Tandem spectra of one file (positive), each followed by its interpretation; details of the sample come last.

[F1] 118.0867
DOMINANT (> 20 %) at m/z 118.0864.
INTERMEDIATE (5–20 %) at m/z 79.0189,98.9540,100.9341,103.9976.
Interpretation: Best ion formula, uncertain: C5H12NO2+. Retention 43 s.

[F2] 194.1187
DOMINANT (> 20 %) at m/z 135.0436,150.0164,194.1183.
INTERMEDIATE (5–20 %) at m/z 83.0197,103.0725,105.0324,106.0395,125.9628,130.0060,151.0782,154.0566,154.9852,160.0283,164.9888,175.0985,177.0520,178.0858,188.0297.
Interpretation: Best ion formula, uncertain: C11H16NO2+. Retention 225 s.

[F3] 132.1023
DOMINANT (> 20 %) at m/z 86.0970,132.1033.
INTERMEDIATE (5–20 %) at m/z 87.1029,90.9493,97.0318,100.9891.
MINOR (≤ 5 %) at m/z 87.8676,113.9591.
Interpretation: [M+H]+ of C6H13NO2; a weak lead is Leucine, CC(C)CC(N)C(=O)O or something close to it. A better scan would help confirm this. Estimated probability 0.57. Retention 45 s.
Fragment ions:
m/z 86.0970 C5H12N+
m/z 132.1033 C6H14NO2+ precursor
Ranked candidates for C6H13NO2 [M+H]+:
Leucine, CC(C)CC(N)C(=O)O 57%
Isoleucine, CCC(C)C(N)C(=O)O 6%
other 37%

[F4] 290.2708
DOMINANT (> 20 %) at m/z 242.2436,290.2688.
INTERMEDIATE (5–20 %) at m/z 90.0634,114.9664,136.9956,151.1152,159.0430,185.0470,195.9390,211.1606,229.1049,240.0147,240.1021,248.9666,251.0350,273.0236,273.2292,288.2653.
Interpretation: Best ion formula, uncertain: C16H36NO3+. A better scan would help confirm this. Much of the strong signal is not assigned to this ion. Retention 235 s.

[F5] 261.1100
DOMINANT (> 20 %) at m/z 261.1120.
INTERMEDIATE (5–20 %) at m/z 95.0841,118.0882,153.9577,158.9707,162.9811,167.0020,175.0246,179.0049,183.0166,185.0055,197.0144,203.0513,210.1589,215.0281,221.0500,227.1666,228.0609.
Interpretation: Best ion formula, uncertain: C13H18NaO4+. This ion alone may not settle the call. Retention 176 s.

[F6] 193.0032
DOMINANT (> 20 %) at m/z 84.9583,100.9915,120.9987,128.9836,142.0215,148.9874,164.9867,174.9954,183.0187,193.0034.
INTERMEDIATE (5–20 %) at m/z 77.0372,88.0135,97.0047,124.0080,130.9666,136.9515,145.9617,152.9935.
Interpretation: Possibly a dimer of the ion at 97.0047. Retention 58 s.

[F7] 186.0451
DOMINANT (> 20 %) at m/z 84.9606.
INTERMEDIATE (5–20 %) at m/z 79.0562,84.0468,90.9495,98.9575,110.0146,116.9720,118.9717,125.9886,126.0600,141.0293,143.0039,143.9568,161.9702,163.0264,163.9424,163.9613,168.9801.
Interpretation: Unassigned. Retention 50 s.

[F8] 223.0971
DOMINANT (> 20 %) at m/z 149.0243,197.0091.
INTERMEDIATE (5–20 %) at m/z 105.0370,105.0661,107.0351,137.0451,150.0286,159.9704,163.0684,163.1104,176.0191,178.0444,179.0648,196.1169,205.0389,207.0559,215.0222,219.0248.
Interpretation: C12H15O4+; most likely C12H14O4 as [M+H]+. No structure assigned. Much of the strong signal is not assigned to this ion. Retention 217 s.

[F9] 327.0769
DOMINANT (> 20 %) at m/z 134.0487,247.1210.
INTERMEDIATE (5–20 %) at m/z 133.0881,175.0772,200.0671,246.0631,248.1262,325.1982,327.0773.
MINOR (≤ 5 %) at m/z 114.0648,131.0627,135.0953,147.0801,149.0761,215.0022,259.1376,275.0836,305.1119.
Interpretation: Neutral losses: SO3 to 247.1210. Ranked ion formulas (unconfirmed): C12H15N4O5S+ 0.14. Retention 161 s.

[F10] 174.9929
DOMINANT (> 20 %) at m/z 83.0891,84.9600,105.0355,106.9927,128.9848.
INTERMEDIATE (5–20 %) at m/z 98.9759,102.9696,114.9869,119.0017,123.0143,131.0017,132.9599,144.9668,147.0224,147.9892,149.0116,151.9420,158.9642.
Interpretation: Neutral losses: CO2 to 131.0017. Retention 47 s.

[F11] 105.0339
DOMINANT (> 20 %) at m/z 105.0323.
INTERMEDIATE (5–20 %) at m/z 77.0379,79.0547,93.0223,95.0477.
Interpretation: C7H5O+; most likely C7H4O as [M+H]+. No structure assigned. Retention 50 s.

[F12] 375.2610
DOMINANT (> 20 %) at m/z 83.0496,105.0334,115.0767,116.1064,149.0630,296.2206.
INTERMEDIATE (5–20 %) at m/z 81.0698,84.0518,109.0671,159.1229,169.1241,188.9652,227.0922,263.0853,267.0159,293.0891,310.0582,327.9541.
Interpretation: Small ions: 115.0767 C6H11O2+, 81.0698 C6H9+. Retention 173 s.

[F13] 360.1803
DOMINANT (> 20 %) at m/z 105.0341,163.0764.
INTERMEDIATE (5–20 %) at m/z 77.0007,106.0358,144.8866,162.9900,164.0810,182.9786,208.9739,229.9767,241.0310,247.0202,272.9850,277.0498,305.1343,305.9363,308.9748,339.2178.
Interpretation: Best ion formula, uncertain: C20H26NO5+. Estimated probability 0.77. Retention 219 s.
Fragment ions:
m/z 105.0341 C7H5O+
m/z 163.0764 C10H11O2+

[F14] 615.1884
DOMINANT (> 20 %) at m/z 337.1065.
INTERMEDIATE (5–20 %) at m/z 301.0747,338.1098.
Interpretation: Ranked ion formulas (unconfirmed): C34H31O11+ 0.35. Retention 169 s.

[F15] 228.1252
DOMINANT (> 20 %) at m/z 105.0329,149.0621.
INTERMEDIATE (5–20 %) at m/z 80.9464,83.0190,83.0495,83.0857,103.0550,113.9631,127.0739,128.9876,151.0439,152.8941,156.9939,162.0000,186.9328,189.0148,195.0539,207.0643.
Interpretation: Composition C11H18NO4+; not identified further. A better scan would help confirm this. Much of the strong signal is not assigned to this ion. Retention 62 s.

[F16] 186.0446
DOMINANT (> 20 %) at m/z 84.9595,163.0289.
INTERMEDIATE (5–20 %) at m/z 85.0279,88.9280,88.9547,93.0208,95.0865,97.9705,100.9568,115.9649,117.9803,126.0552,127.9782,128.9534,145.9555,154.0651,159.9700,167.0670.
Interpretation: Unassigned. Retention 127 s.

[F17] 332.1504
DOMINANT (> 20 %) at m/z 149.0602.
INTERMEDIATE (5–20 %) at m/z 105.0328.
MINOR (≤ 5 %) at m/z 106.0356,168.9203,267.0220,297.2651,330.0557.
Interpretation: Composition C18H22NO5+; not identified further. A better scan would help confirm this. Estimated probability 0.94. Retention 188 s.
Fragment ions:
m/z 105.0328 C7H5O+
m/z 149.0602 C9H9O2+

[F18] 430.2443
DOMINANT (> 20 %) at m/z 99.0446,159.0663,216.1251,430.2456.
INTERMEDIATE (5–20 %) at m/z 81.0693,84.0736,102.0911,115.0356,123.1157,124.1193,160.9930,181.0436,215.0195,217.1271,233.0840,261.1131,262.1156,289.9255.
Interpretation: [M+H]+ of C21H35NO8, probably COC(=O)CCC(=O)OCCN1C(C)(C)CC(OC(=O)CCC(=O)OC)CC1(C)C. Estimated probability 0.73. Retention 174 s.
Fragment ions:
m/z 81.0693 C6H9+
m/z 99.0446 C5H7O2+
m/z 102.0911 C5H12NO+
m/z 159.0663 C7H11O4+
m/z 215.0195 C8H7O7+
m/z 216.1251 C10H18NO4+
m/z 430.2456 C21H36NO8+ precursor
Ranked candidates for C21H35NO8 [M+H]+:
COC(=O)CCC(=O)OCCN1C(C)(C)CC(OC(=O)CCC(=O)OC)CC1(C)C 73%
other 27%

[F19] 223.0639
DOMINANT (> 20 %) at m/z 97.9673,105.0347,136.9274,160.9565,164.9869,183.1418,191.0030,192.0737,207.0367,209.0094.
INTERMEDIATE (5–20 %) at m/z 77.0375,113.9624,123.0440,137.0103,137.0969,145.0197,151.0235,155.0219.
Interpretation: Best ion formula, uncertain: C9H19S3+. A better scan would help confirm this. Much of the strong signal is not assigned to this ion. Retention 225 s.

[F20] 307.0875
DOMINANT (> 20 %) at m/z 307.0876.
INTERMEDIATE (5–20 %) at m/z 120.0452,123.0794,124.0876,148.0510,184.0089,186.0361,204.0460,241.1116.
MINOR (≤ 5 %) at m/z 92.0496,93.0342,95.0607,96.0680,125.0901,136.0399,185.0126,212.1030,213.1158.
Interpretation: [M+H]+ of C13H14N4O3S, probably Cc1cc(C)nc(NS(=O)(=O)c2ccc(NC=O)cc2)n1. Estimated probability 0.71. Retention 166 s.
Fragment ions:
m/z 92.0496 C6H6N+
m/z 93.0342 C6H5O+
m/z 95.0607 C5H7N2+
m/z 120.0452 C7H6NO+
m/z 124.0876 C6H10N3+
m/z 136.0399 C7H6NO2+
m/z 148.0510 C7H6N3O+
m/z 186.0361 C11H8NS+
m/z 204.0460 C9H8N4S+•
m/z 307.0876 C13H15N4O3S+ precursor
Ranked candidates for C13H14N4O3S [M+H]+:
Cc1cc(C)nc(NS(=O)(=O)c2ccc(NC=O)cc2)n1 71%
other 29%

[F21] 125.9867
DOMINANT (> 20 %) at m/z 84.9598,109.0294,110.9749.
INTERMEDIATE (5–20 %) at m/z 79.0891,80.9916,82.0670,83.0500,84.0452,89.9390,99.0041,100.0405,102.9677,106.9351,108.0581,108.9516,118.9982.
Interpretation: Likely inorganic or metal-containing ion. Estimated probability 0.80. Retention 35 s.

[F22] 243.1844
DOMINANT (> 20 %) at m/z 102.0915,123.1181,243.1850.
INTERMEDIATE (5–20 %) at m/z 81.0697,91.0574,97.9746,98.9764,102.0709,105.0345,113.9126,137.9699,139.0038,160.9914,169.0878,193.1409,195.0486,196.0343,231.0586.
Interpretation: Small ions: 123.1181 C9H15+, 81.0697 C6H9+. Retention 156 s.

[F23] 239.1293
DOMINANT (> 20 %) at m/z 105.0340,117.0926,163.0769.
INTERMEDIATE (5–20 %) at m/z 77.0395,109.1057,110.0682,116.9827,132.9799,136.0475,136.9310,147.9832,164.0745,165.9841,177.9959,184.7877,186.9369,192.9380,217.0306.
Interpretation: C13H19O4+; most likely C13H18O4 as [M+H]+. No structure assigned. Likely class: Benzene and substituted derivatives. Estimated probability 0.78. Retention 43 s.
Fragment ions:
m/z 77.0395 C6H5+
m/z 105.0340 C7H5O+
m/z 163.0769 C10H11O2+
Ranked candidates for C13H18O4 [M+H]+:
1-(2-hydroxypropoxy)propan-2-yl benzoate, CC(O)COCC(C)OC(=O)c1ccccc1 32%
1-(1-hydroxypropan-2-yloxy)propan-2-yl benzoate, CC(CO)OCC(C)OC(=O)c1ccccc1 7%
other 61%

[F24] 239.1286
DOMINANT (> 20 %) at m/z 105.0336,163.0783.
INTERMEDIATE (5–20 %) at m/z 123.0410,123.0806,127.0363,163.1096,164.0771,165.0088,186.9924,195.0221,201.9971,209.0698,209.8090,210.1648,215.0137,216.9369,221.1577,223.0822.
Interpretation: Best ion formula, uncertain: C13H19O4+. Much of the strong signal is not assigned to this ion. Retention 193 s.

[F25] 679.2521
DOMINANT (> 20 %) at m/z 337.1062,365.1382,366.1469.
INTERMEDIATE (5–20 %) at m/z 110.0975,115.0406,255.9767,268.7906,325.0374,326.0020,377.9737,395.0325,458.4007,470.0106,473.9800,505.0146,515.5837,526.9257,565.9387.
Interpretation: Small ions: 110.0975 C7H12N+. Retention 156 s.

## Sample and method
Mass spectrometer: maXis
Study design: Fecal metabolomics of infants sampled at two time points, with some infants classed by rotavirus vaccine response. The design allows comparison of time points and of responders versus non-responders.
Run type: blank
Study: CMI - UVA Fecal Metabolomics 10.11.2018
Tags: CMI, GNPS, Fecal, Metabolomics
